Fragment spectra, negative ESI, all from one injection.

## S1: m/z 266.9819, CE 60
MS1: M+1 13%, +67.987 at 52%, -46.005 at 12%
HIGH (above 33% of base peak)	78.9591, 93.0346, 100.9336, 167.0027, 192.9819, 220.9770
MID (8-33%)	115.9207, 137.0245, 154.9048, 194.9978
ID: Reads as inorganic or metal-containing ion. RT 357 s.

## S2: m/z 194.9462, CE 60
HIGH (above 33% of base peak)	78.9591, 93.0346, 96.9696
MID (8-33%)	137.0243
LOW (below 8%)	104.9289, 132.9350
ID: Reads as inorganic or metal-containing ion. The spectrum may be mixed. RT 357 s.

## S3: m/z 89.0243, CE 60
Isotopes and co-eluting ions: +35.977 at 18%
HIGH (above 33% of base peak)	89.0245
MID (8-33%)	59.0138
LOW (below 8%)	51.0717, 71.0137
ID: Neutral losses: H2O to 71.0137, CH2O to 59.0138. Main product ions: 71.0137 C3H3O2-, 59.0138 C2H3O2-. Ion C3H5O3-, likely [M-H]- of C3H6O3; structure open. RT 362 s.
Ranked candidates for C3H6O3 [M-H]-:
cyclopropane-1,1,2-triol, OC1CC1(O)O: 0.26
Dihydroxyacetone, O=C(CO)CO: 0.13
3-(hydroxymethyl)oxiran-2-ol, OCC1OC1O: 0.10
none of these: 0.51

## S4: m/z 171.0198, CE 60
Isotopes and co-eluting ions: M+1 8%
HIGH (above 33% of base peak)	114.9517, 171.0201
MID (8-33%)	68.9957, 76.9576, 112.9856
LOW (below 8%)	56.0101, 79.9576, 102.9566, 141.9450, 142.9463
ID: Ion formula C9H3N2O2-; adduct and structure open. May be an in-source fragment. Some main peaks are unassigned, so the spectrum may be mixed. RT 366 s.

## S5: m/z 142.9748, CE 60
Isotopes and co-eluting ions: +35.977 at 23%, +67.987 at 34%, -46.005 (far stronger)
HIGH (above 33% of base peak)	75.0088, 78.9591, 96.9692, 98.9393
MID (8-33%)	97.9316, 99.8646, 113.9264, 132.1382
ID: Neutral losses: CH2O2 to 96.9692, CH2O2 + H2O to 78.9591. Assigned ions: 96.9692 H2O4P-, 78.9591 O3P-. Best ion formula, uncertain: CH4O6P-. RT 372 s.

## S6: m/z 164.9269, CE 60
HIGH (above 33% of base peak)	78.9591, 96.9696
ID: Reads as inorganic or metal-containing ion. The spectrum may be mixed. RT 375 s.

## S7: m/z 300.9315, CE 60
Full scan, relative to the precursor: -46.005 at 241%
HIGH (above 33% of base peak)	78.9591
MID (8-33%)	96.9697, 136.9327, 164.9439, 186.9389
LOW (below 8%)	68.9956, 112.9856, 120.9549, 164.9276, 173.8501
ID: Reads as inorganic or metal-containing ion. RT 383 s.

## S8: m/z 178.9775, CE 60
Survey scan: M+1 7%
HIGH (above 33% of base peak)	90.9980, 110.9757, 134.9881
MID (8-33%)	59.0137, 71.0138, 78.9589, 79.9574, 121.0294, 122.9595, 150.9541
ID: Neutral losses: CO2 to 134.9881. Formula: undetermined. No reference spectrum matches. RT 384 s.

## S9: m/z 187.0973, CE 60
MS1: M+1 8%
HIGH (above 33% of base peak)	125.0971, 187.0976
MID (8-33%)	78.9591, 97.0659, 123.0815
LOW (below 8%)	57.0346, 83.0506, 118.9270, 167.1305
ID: [M-H]- of C9H16O4, probably Azelaic acid, O=C(O)CCCCCCCC(=O)O. Likely class: Fatty Acyls. RT 385 s.
Ranked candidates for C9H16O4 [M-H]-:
Azelaic acid, O=C(O)CCCCCCCC(=O)O: 0.89
none of these: 0.11

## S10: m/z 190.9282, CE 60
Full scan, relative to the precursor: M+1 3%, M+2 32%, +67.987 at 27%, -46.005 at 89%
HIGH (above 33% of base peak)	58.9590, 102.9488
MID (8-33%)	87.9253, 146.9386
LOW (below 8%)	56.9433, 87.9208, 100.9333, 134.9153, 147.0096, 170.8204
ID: Reads as inorganic or metal-containing ion. RT 389 s.

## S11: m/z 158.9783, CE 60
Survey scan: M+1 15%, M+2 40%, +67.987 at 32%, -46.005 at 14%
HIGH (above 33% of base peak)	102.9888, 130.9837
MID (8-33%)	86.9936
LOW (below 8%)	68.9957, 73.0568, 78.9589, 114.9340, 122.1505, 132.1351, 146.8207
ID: Probably not a sample metabolite as such: magnesium adduct ion, MgC3H3O6-. RT 395 s.

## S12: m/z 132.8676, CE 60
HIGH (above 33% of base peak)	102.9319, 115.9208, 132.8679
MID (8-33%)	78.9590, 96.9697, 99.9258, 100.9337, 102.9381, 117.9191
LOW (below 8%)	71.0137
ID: Formula: undetermined. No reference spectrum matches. RT 412 s.

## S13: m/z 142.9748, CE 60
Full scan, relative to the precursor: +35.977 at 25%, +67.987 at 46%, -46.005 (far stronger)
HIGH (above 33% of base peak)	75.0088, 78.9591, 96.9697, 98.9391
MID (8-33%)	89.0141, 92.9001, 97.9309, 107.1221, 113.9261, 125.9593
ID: Neutral losses: CH2O2 to 96.9697, CH2O2 + H2O to 78.9591. Best ion formula, uncertain: CH4O6P-. Some main peaks are unassigned, so the spectrum may be mixed. RT 417 s.

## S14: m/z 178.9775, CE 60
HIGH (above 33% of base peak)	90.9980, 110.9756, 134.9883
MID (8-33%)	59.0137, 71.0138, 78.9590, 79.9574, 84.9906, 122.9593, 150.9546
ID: Neutral losses: CO2 to 134.9883. Formula: undetermined. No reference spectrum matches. The spectrum may be mixed. RT 419 s.

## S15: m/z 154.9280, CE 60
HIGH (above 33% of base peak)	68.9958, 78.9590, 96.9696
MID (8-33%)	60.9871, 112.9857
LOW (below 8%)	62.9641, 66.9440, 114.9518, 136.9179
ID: Reads as inorganic or metal-containing ion. The spectrum may be mixed. RT 425 s.

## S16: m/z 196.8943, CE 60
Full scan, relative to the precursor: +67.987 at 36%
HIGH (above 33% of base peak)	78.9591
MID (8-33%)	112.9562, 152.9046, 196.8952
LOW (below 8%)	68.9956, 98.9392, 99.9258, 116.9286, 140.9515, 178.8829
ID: Reads as inorganic or metal-containing ion. RT 429 s.

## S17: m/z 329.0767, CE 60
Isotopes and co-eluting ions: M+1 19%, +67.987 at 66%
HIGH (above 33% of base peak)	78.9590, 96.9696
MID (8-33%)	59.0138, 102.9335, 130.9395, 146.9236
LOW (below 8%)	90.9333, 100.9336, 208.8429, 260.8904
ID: Formula: undetermined. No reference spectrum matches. RT 437 s.

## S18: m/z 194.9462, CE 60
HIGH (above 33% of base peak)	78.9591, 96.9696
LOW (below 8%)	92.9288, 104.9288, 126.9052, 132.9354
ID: Reads as inorganic or metal-containing ion. RT 438 s.

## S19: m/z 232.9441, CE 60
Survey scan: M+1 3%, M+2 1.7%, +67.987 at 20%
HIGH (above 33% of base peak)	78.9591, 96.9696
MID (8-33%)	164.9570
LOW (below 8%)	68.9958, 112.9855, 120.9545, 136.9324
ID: Reads as inorganic or metal-containing ion. RT 439 s.

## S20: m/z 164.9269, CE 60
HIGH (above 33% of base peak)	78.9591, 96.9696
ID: Reads as inorganic or metal-containing ion. The spectrum may be mixed. RT 444 s.

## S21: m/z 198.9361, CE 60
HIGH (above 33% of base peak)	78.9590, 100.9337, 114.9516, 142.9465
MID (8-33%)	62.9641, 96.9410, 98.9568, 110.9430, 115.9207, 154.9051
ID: Reads as inorganic or metal-containing ion. The spectrum may be mixed. RT 446 s.

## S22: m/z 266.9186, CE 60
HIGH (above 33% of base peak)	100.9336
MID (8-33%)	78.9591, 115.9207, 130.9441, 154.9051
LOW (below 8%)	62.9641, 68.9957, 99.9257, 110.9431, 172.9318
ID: Reads as inorganic or metal-containing ion. RT 446 s.

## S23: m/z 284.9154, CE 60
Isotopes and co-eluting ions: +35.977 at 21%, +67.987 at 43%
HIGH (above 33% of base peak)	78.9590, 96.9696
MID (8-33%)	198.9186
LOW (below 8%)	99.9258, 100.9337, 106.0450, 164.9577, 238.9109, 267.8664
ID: Reads as inorganic or metal-containing ion. RT 453 s.

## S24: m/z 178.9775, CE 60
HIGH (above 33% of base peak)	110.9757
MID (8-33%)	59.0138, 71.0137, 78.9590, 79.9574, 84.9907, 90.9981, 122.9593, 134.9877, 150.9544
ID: Formula: undetermined. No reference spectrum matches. The spectrum may be mixed. RT 455 s.

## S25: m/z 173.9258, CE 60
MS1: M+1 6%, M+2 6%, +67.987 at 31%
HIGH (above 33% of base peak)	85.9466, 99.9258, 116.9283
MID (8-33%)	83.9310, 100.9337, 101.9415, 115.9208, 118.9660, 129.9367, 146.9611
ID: Reads as inorganic or metal-containing ion. RT 457 s.

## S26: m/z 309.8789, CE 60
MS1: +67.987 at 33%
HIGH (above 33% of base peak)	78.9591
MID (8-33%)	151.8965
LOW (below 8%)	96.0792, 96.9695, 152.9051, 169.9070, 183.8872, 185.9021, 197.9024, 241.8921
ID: Reads as inorganic or metal-containing ion. RT 462 s.

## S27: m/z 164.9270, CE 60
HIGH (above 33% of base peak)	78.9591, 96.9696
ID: Reads as inorganic or metal-containing ion. The spectrum may be mixed. RT 464 s.

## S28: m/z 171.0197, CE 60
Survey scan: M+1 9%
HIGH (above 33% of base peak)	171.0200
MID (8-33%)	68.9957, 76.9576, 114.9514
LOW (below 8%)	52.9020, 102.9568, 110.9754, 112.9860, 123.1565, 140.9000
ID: Ion formula C9H3N2O2-; adduct and structure open. May be an in-source fragment. RT 464 s.

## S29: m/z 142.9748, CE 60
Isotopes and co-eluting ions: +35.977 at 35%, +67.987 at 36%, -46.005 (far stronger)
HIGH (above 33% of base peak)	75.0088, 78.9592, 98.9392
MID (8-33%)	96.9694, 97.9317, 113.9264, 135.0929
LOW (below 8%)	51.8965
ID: Neutral losses: CH2O2 to 96.9694, CH2O2 + H2O to 78.9592. Fragment formulas: 96.9694 H2O4P-, 78.9592 O3P-. Best ion formula, uncertain: CH4O6P-. Some main peaks are unassigned, so the spectrum may be mixed. RT 466 s.

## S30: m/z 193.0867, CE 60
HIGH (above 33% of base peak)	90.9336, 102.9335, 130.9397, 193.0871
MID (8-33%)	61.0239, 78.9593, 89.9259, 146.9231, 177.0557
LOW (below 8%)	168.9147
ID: Best ion formula, uncertain: C11H13O3-. Some main peaks are unassigned, so the spectrum may be mixed. The spectrum may be mixed. RT 482 s.

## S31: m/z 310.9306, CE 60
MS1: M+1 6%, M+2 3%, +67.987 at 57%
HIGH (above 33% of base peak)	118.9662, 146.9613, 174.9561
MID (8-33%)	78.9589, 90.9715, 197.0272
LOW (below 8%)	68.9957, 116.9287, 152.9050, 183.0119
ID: Reads as inorganic or metal-containing ion. RT 496 s.

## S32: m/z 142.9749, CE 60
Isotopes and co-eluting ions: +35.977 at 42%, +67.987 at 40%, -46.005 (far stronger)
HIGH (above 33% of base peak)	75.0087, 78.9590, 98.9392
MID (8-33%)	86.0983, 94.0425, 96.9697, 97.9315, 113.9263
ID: Neutral losses: CH2O2 to 96.9697, CH2O2 + H2O to 78.9590. Best ion formula, uncertain: CH4O6P-. Some main peaks are unassigned, so the spectrum may be mixed. RT 496 s.

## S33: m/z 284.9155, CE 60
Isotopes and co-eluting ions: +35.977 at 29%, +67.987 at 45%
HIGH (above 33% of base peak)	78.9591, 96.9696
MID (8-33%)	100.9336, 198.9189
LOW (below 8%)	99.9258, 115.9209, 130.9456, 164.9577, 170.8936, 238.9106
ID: Reads as inorganic or metal-containing ion. RT 502 s.

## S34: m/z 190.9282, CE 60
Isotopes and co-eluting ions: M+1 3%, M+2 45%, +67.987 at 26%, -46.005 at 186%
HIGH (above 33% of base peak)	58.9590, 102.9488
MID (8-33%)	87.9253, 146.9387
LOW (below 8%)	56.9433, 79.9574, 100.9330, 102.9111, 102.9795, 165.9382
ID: Reads as inorganic or metal-containing ion. RT 505 s.

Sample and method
Mass spectrometer: Thermo Q Exactive Orbitrap
Sample: run type: standard; material: salicylic acid, abscisic acid, jasmonic acid, hydroxytyrosol mix; method: negative mode; chromatography: Reversed phase; ACQUITY UPLC BEH C18 (100 x 2.1mm,1.7um)
Project: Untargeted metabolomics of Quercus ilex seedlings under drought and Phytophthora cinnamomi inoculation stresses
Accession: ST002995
